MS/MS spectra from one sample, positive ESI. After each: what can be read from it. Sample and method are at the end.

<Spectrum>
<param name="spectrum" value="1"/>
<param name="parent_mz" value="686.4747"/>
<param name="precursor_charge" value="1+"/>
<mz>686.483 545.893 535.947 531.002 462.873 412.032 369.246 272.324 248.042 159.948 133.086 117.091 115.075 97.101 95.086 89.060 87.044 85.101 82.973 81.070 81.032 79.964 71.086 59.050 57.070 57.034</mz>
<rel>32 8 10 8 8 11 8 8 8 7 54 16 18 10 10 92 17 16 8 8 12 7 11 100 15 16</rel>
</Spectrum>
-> A weak lead: PE 30:0, C35H70NO8P, [M+Na]+. Another ion of the same compound would help confirm this. Elutes at 8.9 min.

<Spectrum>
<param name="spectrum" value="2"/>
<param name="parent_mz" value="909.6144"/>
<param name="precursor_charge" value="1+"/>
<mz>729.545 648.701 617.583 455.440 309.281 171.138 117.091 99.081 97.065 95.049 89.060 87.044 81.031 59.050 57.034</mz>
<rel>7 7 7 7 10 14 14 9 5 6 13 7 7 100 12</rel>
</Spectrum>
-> By mass alone: 171.138 C10H19O2+, 117.091 C6H13O2+, 59.050 C3H7O+. Elutes at 9.4 min.

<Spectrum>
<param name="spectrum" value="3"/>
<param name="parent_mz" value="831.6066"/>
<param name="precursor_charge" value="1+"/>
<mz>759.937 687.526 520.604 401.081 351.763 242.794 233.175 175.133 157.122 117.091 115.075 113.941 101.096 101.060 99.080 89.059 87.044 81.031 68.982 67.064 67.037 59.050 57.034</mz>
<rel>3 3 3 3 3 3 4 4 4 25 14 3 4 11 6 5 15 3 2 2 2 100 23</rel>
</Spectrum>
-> Fragment formulas: 117.091 C6H13O2+, 59.050 C3H7O+. Likely CC(O)COC(C)COC(C)COC(C)COC(C)COC(C)COC(C)COC(C)COC(C)COC(C)COC(C)COC(C)COC(C)COC(C)CO (C42H86O15, [M+H]+). Class: Organooxygen compounds. Elutes at 9.5 min.
Candidates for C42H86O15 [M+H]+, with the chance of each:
76% CC(O)COC(C)COC(C)COC(C)COC(C)COC(C)COC(C)COC(C)COC(C)COC(C)COC(C)COC(C)COC(C)COC(C)CO
24% something else

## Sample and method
Sample origin: Homo sapiens
MS platform: Q Exactive
Study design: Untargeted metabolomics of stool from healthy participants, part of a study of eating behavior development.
Extract: ethanol-water (9:1)
Material: stool
Method: C18 RP-UHPLC, Q Exactive, positive mode
Clinical group: healthy
Project: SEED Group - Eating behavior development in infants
Tags: Metabolomics
